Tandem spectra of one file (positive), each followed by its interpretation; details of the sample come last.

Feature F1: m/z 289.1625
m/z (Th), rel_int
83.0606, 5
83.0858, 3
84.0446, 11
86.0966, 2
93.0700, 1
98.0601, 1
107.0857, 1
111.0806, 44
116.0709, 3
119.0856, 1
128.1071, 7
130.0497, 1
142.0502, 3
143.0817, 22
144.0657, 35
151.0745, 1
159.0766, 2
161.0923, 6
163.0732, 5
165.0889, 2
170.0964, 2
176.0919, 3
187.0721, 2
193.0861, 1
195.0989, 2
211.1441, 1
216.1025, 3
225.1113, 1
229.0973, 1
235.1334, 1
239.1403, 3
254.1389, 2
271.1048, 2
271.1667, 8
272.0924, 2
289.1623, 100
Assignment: Composition C12H26NaO6+; not identified further. This ion alone may not settle the call. Elutes at 3.9 min.

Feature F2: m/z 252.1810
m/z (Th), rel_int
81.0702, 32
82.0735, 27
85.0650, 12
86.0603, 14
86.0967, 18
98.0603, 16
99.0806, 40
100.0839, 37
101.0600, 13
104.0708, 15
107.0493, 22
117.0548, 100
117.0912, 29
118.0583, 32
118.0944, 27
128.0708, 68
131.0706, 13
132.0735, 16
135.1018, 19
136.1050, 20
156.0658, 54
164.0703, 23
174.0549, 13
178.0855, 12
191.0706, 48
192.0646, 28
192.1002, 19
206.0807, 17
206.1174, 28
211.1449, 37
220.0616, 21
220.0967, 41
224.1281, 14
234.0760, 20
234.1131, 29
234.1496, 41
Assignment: Tentative composition C11H26NO5+. This ion alone may not settle the call. Elutes at 4.2 min.

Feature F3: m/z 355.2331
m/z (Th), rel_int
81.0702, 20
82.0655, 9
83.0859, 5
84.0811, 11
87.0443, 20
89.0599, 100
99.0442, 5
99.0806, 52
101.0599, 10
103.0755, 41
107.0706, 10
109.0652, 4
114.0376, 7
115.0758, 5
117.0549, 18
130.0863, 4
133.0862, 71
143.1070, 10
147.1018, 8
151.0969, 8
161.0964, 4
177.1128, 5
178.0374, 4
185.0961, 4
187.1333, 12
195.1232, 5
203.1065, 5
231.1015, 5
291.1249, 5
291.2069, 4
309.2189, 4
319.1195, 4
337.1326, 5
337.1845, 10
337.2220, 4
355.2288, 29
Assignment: Fragments with one fitting formula: 151.0969 C6H15O4+, 147.1018 C7H15O3+, 143.1070 C8H15O2+, 133.0862 C6H13O3+, 117.0549 C5H9O3+, 107.0706 C4H11O3+, 103.0755 C5H11O2+, 101.0599 C5H9O2+, 99.0806 C6H11O+, 89.0599 C4H9O2+, 87.0443 C4H7O2+, 84.0811 C5H10N+, 83.0859 C6H11+, 82.0655 C5H8N+, 81.0702 C6H9+. Elutes at 4.4 min.

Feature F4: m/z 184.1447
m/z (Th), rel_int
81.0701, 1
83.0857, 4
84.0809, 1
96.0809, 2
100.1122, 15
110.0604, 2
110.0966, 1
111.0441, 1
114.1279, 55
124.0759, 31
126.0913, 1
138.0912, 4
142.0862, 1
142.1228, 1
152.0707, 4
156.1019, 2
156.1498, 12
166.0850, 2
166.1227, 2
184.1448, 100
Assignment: Ion C9H18N3O+, likely [M+H]+ of C9H17N3O; structure open. Elutes at 4.1 min.
Fragment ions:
  83.0857: C6H11+
  100.1122: C6H14N+ (C3H4N2O lost)
  114.1279: C7H16N+ (C2H2N2O lost)
  124.0759: C7H10NO+ (C2H8N2 lost)
  138.0912: C8H12NO+ (CH6N2 lost)
  156.1498: C8H18N3+ (CO lost)
  184.1448: C9H18N3O+ precursor
Structure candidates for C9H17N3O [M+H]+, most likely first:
  0.16 CCCCCC1C(=O)N=C(N)N1C (in silico)
  0.84 none of these

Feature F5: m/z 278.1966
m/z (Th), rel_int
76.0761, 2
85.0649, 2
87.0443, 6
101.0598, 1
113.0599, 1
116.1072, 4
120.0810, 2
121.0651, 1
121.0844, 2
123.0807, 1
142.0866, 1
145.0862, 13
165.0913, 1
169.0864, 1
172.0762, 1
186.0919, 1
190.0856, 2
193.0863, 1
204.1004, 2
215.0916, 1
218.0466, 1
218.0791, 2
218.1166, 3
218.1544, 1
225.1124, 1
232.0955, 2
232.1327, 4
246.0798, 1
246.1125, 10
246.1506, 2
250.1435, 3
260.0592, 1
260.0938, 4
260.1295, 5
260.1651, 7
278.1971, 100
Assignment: Tentative composition C13H28NO5+. This ion alone may not settle the call. Elutes at 4.2 min.

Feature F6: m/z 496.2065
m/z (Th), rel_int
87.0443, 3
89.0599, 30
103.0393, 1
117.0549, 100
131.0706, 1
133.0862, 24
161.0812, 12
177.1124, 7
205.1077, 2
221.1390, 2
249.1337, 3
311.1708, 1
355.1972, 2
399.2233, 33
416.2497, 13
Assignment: Precursor loses SO3 to 416.2497. Fragments with one fitting formula: 161.0812 C7H13O4+, 133.0862 C6H13O3+, 117.0549 C5H9O3+, 89.0599 C4H9O2+. Ranked ion formulas (unconfirmed): C17H38NO13S+ (score 0.09, explains 100%). Elutes at 3.8 min.

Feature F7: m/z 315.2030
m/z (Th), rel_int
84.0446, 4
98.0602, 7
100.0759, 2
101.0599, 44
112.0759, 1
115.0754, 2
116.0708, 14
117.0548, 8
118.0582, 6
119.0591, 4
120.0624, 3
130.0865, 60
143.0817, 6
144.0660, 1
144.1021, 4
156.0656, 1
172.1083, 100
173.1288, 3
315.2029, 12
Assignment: Ranked ion formulas (unconfirmed): C14H27N4O4+ (score 0.76, explains 89%). If right, neutral C14H26N4O4, [M+H]+. If C14H27N4O4+: peaks explained: 172.1083 C7H14N3O2+, 143.0817 C6H11N2O2+, 130.0865 C6H12NO2+, 117.0548 C5H9O3+, 116.0708 C5H10NO2+, 101.0599 C5H9O2+, 98.0602 C5H8NO+. Elutes at 4.4 min.

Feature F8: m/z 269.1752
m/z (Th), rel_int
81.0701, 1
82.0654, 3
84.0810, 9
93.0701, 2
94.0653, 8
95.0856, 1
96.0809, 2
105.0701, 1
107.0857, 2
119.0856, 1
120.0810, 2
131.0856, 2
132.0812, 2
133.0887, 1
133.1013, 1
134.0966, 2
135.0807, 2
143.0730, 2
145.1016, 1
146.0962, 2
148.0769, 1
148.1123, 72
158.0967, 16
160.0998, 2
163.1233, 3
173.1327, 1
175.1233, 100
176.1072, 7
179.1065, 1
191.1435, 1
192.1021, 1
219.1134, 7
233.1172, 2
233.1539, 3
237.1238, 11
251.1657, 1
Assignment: Fragments with one fitting formula: 158.0967 C11H12N+, 148.1123 C10H14N+, 94.0653 C6H8N+, 84.0810 C5H10N+. Elutes at 3.7 min.

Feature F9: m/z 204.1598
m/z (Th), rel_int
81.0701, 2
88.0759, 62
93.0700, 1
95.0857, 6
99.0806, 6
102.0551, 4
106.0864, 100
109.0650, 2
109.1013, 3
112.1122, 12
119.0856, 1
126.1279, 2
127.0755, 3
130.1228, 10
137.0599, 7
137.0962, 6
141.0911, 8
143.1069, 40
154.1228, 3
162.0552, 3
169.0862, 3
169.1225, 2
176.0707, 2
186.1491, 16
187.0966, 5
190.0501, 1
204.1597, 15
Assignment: Tentatively N,N-bis(2-hydroxyethyl)hexanamide, CCCCCC(=O)N(CCO)CCO (C10H21NO3, [M+H]+). Likely class: Fatty Acyls. Elutes at 4.3 min.
Fragment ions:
  88.0759: C4H10NO+
  95.0857: C7H11+
  99.0806: C6H11O+
  102.0551: C4H8NO2+
  106.0864: C4H12NO2+ (C6H10O lost)
  112.1122: C7H14N+ (C3H8O3 lost)
  130.1228: C7H16NO+ (C3H6O2 lost)
  137.0962: C9H13O+ (CH9NO2 lost)
  141.0911: C8H13O2+ (C2H9NO lost)
  143.1069: C8H15O2+ (C2H7NO lost)
  186.1491: C10H20NO2+ (H2O lost)
  204.1597: C10H22NO3+ precursor
Structure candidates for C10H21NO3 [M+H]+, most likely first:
  0.51 N,N-bis(2-hydroxyethyl)hexanamide, CCCCCC(=O)N(CCO)CCO
  0.49 none of these

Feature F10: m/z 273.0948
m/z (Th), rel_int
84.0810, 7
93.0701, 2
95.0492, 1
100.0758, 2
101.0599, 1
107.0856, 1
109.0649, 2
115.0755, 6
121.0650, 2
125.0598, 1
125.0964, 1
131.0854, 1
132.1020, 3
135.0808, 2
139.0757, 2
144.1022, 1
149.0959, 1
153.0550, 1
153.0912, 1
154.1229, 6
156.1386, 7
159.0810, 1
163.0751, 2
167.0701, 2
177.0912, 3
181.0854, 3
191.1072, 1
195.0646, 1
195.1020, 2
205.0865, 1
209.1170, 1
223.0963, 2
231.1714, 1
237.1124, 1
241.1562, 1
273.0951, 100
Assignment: Fragments with one fitting formula: 149.0959 C10H13O+, 135.0808 C9H11O+, 131.0854 C10H11+, 121.0650 C8H9O+, 115.0755 C6H11O2+, 109.0649 C7H9O+, 107.0856 C8H11+, 101.0599 C5H9O2+, 100.0758 C5H10NO+, 95.0492 C6H7O+, 93.0701 C7H9+, 84.0810 C5H10N+. Elutes at 4.1 min.

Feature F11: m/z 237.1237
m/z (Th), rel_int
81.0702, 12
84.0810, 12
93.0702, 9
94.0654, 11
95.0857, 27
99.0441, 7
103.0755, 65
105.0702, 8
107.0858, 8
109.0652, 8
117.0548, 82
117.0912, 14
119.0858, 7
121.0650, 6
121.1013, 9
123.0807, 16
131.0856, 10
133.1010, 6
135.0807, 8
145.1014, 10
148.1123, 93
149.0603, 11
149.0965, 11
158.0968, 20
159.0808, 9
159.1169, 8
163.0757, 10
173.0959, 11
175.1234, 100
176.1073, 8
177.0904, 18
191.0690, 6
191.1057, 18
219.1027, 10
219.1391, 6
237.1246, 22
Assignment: Tentative composition C12H17N2O3+. The call may need more than this one scan. Elutes at 3.8 min.
Fragment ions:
  81.0702: C6H9+
  84.0810: C5H10N+
  93.0702: C7H9+
  94.0654: C6H8N+
  95.0857: C7H11+
  99.0441: C5H7O2+
  103.0755: C5H11O2+
  105.0702: C8H9+
  107.0858: C8H11+
  109.0652: C7H9O+
  117.0548: C5H9O3+
  117.0912: C6H13O2+
  119.0858: C9H11+
  121.0650: C8H9O+
  121.1013: C9H13+
  123.0807: C8H11O+
  131.0856: C10H11+
  133.1010: C10H13+
  135.0807: C9H11O+
  145.1014: C11H13+ (CH4N2O3 lost)
  148.1123: C10H14N+ (C2H3NO3 lost)
  149.0603: C9H9O2+ (C3H8N2O lost)
  149.0965: C10H13O+ (C2H4N2O2 lost)
  158.0968: C11H12N+ (CH5NO3 lost)
  159.0808: C11H11O+ (CH6N2O2 lost)
  163.0757: C10H11O2+ (C2H6N2O lost)
  175.1234: C11H15N2+ (CH2O3 lost)
  176.1073: C11H14NO+ (CH3NO2 lost)
  177.0904: C11H13O2+ (CH4N2O lost)
  237.1246: C12H17N2O3+ precursor

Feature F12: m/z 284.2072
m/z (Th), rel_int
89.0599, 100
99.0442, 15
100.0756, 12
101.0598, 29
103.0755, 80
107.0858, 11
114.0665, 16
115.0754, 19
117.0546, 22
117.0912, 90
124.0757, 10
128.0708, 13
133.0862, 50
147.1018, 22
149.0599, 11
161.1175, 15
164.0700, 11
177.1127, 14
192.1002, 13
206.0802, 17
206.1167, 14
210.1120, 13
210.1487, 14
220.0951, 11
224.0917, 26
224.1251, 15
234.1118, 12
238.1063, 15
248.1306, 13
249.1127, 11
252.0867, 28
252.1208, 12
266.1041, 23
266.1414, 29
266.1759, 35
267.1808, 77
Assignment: Ion C12H30NO6+, likely [M+NH4]+ of C12H26O6; structure open. This scan alone may not settle the call. Elutes at 4.0 min.
Fragment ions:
  89.0599: C4H9O2+
  99.0442: C5H7O2+
  101.0598: C5H9O2+
  103.0755: C5H11O2+
  107.0858: C8H11+
  115.0754: C6H11O2+
  117.0546: C5H9O3+
  117.0912: C6H13O2+
  133.0862: C6H13O3+
  147.1018: C7H15O3+
  267.1808: C12H27O6+ (NH3 lost)
Structure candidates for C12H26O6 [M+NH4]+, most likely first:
  0.31 3,6,9,12,15-Pentaoxaheptadecan-1-ol, CCOCCOCCOCCOCCOCCO
  0.69 none of these

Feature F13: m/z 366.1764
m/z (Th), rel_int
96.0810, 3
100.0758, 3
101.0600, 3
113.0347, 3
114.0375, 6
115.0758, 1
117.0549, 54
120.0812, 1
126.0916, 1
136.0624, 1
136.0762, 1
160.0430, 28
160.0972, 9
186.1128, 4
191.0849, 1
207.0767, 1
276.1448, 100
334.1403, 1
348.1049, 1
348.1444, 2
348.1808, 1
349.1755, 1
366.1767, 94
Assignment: Ion C15H28NO9+, likely [M+H]+ of C15H27NO9; structure open. Elutes at 3.7 min.
Fragment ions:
  117.0549: C5H9O3+
  160.0972: C7H14NO3+
  276.1448: C12H22NO6+ (C3H6O3 lost)
  366.1767: C15H28NO9+ precursor
Structure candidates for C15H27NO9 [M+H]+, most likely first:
  0.30 COC(=O)COCCN(CCOCC(=O)OC)CCOCC(=O)OC
  0.14 O=C(O)CCOCCN(CCOCCC(=O)O)CCOCCC(=O)O
  0.04 2-[bis(2-ethoxycarbonyloxyethyl)amino]ethyl ethyl carbonate, CCOC(=O)OCCN(CCOC(=O)OCC)CCOC(=O)OCC
  0.52 none of these

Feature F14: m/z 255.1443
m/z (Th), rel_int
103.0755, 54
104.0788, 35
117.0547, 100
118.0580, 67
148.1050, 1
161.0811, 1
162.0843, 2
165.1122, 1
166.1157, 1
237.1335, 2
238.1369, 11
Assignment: Ion C10H23O7+, likely [M+H]+ of C10H22O7; structure open. Elutes at 3.9 min.
Fragment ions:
  103.0755: C5H11O2+
  117.0547: C5H9O3+

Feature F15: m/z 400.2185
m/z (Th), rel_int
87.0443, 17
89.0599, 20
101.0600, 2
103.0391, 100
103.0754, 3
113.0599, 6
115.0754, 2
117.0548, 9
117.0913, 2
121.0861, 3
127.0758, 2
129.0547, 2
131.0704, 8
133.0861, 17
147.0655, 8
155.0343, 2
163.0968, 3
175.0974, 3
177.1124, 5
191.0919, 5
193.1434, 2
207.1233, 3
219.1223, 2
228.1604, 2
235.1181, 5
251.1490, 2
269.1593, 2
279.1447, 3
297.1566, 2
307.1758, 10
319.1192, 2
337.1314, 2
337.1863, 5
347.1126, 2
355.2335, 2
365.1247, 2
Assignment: Tentative composition C16H34NO10+. Elutes at 4.1 min.
Fragment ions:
  87.0443: C4H7O2+
  89.0599: C4H9O2+
  103.0391: C4H7O3+
  113.0599: C6H9O2+
  117.0548: C5H9O3+
  131.0704: C6H11O3+
  133.0861: C6H13O3+
  147.0655: C6H11O4+
  177.1124: C8H17O4+
  191.0919: C8H15O5+
  235.1181: C10H19O6+
  307.1758: C14H27O7+ (C2H7NO3 lost)
  337.1863: C15H29O8+ (CH5NO2 lost)

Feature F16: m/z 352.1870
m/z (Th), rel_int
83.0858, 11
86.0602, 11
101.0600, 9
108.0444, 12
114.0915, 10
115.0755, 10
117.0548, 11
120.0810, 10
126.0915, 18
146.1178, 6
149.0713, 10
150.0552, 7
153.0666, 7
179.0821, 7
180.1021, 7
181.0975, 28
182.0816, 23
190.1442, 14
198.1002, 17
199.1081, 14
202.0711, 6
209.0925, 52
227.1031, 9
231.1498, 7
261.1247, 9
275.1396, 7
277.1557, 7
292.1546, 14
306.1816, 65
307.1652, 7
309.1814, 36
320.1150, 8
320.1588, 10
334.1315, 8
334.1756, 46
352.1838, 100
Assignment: Precursor loses H2O to 334.1756, HNCO to 309.1814, CH2O2 to 306.1816, C3H9NO2 to 261.1247. Fragments with one fitting formula: 153.0666 C7H9N2O2+, 146.1178 C7H16NO2+, 126.0915 C7H12NO+, 120.0810 C8H10N+, 117.0548 C5H9O3+, 115.0755 C6H11O2+, 114.0915 C6H12NO+, 108.0444 C6H6NO+, 101.0600 C5H9O2+, 86.0602 C4H8NO+, 83.0858 C6H11+. Elutes at 4.0 min.

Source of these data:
Source given for the study: environmental samples
Instrument: Q Exactive
Study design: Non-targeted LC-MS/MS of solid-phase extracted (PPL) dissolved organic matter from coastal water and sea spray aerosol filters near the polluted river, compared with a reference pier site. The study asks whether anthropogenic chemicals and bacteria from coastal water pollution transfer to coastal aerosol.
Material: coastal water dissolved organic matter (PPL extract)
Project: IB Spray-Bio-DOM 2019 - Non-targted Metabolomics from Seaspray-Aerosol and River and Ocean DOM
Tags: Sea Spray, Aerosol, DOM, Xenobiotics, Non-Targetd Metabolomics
